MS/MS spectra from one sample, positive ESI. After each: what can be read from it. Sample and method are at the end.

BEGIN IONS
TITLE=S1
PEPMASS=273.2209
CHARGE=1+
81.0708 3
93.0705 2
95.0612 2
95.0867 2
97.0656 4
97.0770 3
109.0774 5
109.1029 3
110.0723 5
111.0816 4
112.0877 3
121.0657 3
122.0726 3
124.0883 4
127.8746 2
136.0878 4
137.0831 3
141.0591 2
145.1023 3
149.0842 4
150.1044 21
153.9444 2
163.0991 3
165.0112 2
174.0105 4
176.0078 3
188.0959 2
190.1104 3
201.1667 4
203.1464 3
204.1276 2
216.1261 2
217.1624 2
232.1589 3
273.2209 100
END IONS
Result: Best ion formula, uncertain: C19H29O+. A better scan would help confirm this. RT 6.6 min.

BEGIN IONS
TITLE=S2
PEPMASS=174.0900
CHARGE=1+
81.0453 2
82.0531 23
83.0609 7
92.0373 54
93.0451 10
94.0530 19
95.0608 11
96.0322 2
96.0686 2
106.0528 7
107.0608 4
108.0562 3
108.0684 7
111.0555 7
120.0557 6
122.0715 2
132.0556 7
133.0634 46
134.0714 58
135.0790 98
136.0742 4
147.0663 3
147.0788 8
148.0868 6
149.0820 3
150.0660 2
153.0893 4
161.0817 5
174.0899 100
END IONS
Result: Low-mass fragments fit 134.0714 C7H8N3+, 132.0556 C7H6N3+, 120.0557 C6H6N3+, 95.0608 C5H7N2+. RT 6.6 min.

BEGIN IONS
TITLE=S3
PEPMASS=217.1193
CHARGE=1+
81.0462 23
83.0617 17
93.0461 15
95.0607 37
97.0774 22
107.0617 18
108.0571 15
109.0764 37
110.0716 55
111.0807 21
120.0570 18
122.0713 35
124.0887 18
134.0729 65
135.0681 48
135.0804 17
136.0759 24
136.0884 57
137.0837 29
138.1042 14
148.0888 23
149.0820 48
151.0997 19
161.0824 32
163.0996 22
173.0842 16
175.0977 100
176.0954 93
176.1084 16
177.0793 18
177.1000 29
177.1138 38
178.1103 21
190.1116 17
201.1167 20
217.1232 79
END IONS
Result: Low-mass fragments fit 161.0824 C8H9N4+, 149.0820 C7H9N4+, 122.0713 C6H8N3+, 111.0807 C7H11O+, 110.0716 C5H8N3+, 109.0764 C6H9N2+, 95.0607 C5H7N2+. Possible markers: 110.0716 (histidine immonium). RT 6.6 min.

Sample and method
Species named by the depositors: Bike
Mass spectrometer: Q Exactive
Preparation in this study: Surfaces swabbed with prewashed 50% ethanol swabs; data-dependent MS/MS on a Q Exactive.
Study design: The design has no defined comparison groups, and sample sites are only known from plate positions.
Material: swab of bike, helmet or lock surface
Extract: 50% ethanol swab
Setting: bike and helmet surfaces
Data set: Wide MS Course Human Habitat Group 1
Accession: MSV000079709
